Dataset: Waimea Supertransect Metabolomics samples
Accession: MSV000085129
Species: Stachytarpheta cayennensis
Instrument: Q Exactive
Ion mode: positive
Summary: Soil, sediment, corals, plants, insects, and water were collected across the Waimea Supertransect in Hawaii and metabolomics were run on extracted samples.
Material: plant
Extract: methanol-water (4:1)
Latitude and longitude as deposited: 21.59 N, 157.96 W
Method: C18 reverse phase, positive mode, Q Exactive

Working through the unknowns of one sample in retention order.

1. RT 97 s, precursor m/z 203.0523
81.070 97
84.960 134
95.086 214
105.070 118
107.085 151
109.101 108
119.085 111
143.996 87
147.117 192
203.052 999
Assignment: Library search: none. No formula scored well. Small ions: 105.070 C8H9+.

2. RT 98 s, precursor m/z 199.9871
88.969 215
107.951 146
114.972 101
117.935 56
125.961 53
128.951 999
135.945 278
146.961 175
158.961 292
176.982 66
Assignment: Likely inorganic or metal-containing ion.

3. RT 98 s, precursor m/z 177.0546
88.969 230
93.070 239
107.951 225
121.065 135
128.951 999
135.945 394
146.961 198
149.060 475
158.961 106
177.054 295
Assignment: Ion formula probably C10H9O3+. Much of the strong signal is not assigned to this ion.

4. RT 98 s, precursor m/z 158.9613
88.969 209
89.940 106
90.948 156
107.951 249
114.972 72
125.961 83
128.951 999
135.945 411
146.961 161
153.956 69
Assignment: Likely inorganic or metal-containing ion.

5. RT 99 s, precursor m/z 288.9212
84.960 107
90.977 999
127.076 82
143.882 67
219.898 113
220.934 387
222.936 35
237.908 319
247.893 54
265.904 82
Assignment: Likely inorganic or metal-containing ion.

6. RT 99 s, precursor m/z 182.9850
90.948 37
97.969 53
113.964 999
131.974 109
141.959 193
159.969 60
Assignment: Likely inorganic or metal-containing ion.

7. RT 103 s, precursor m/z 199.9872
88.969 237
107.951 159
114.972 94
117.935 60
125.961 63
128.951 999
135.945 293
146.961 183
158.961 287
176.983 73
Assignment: Likely inorganic or metal-containing ion.

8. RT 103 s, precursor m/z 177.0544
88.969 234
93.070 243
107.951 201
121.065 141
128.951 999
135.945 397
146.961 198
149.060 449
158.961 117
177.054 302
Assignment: Ion formula probably C10H9O3+. Much of the strong signal is not assigned to this ion.

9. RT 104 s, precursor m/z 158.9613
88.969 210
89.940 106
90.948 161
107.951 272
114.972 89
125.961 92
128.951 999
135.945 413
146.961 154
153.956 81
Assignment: Likely inorganic or metal-containing ion.

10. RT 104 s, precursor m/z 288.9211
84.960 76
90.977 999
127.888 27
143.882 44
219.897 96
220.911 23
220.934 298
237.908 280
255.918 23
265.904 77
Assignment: Likely inorganic or metal-containing ion.

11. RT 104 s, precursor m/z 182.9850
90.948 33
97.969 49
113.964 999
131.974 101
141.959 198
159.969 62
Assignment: Likely inorganic or metal-containing ion.

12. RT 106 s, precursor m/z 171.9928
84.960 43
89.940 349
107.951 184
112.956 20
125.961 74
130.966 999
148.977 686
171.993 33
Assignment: Likely inorganic or metal-containing ion.

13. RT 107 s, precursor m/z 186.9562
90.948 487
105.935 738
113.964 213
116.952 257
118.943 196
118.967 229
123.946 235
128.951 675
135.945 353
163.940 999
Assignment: Likely inorganic or metal-containing ion.

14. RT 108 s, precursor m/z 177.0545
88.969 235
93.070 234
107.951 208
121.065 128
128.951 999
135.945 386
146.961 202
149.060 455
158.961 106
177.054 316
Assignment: Ion formula probably C10H9O3+. Much of the strong signal is not assigned to this ion.

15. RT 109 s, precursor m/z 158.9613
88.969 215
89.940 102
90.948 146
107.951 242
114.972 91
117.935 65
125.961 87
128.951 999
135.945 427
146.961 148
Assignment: Likely inorganic or metal-containing ion.

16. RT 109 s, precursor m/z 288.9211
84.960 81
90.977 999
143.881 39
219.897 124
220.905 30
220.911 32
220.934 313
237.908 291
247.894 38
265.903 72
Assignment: Likely inorganic or metal-containing ion.

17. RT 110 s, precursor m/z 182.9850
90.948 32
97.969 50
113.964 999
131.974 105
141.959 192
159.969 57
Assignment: Likely inorganic or metal-containing ion.

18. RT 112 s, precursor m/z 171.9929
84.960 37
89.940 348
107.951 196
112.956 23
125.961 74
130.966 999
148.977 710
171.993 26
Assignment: Likely inorganic or metal-containing ion.

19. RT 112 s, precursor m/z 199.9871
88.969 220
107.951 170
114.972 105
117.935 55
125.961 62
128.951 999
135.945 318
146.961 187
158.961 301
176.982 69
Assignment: Likely inorganic or metal-containing ion.

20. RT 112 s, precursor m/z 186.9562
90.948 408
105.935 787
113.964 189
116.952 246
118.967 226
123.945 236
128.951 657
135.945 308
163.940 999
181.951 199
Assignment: Likely inorganic or metal-containing ion.

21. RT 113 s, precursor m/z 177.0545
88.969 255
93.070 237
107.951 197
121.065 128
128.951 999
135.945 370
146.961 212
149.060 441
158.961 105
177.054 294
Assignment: Ion formula probably C10H9O3+. Much of the strong signal is not assigned to this ion.

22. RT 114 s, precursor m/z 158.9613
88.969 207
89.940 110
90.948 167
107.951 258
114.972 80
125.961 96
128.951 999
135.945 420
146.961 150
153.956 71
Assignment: Likely inorganic or metal-containing ion.

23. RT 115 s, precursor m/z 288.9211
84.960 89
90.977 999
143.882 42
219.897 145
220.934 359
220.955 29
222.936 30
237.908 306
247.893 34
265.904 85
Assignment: Likely inorganic or metal-containing ion.

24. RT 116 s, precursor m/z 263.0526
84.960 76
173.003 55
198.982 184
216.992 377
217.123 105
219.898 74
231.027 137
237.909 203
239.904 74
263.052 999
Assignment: Ion formula probably C11H12NaO6+. This ion alone may not settle the call.

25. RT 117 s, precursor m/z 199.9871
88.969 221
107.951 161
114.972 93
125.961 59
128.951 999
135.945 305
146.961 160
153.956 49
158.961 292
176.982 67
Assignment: Likely inorganic or metal-containing ion.

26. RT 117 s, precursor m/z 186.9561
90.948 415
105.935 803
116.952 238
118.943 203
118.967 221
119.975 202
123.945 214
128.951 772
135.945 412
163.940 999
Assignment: Likely inorganic or metal-containing ion.

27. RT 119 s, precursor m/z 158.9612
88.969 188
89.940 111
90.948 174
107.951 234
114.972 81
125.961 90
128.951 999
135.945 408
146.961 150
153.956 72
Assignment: Likely inorganic or metal-containing ion.

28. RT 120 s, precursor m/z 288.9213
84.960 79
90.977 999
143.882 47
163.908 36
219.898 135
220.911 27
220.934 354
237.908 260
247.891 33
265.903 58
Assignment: Likely inorganic or metal-containing ion.

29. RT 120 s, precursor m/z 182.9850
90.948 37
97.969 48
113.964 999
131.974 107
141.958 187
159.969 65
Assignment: Likely inorganic or metal-containing ion.

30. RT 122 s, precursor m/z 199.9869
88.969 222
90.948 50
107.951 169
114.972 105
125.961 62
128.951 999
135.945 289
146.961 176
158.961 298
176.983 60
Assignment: Likely inorganic or metal-containing ion.

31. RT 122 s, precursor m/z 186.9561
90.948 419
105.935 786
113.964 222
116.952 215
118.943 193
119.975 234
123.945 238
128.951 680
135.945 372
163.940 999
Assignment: Likely inorganic or metal-containing ion.

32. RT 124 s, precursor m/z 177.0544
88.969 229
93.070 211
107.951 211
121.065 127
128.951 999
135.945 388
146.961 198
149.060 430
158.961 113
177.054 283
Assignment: Ion formula probably C10H9O3+. Much of the strong signal is not assigned to this ion.

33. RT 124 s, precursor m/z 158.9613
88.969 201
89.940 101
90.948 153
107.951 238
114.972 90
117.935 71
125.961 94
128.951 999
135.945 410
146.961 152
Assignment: Likely inorganic or metal-containing ion.

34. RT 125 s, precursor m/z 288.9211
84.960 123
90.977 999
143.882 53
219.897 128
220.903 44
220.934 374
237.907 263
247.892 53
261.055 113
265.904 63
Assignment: Likely inorganic or metal-containing ion.
